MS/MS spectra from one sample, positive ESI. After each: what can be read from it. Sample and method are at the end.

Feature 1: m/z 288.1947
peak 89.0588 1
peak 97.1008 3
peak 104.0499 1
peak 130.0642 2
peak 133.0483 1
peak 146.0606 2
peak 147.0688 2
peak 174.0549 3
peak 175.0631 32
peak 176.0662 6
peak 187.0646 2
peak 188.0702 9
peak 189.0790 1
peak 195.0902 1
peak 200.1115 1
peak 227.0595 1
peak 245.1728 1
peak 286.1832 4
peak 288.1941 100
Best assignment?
The ion is C18H26NO2+. This scan alone may not settle the call. It comes off at 7.8 min.

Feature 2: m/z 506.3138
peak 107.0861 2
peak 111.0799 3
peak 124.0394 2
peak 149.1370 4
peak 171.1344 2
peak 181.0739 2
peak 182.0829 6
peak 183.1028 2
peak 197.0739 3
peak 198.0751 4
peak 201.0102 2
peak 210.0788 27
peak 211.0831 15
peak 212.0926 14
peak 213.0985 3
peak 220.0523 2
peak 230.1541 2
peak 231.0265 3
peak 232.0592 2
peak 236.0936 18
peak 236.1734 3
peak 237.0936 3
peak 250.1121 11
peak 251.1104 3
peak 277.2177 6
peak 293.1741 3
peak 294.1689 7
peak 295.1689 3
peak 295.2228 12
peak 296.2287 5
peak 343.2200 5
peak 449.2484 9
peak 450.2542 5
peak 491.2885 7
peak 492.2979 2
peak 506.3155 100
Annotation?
Fragments with one fitting formula: 124.0394 C6H6NO2+, 111.0799 C7H11O+. It comes off at 7.9 min.

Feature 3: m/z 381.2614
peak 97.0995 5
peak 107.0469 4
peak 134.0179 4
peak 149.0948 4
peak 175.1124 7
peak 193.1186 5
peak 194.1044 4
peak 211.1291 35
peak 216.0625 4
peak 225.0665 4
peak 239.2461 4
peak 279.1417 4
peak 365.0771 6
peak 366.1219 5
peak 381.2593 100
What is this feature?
Best ion formula, uncertain: C20H38NaO5+. This scan alone may not settle the call. Estimated probability 0.79. It comes off at 7.8 min.
Peak formulas, by exact mass: 381.2593 precursor | 211.1291 C10H20NaO3+ | 193.1186 C10H18NaO2+ | 149.0948 C10H13O+ | 107.0469 C5H8NaO+ | 97.0995 C7H13+

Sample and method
Source: Pseudomonas aeruginosa
Instrument: impact
This injection: porcine gastric mucin % w/v: 2; setting: static 24-well plate, 37 C; time: 72 h; strain: PAO1; medium: SDSU artificial sputum medium
Dataset: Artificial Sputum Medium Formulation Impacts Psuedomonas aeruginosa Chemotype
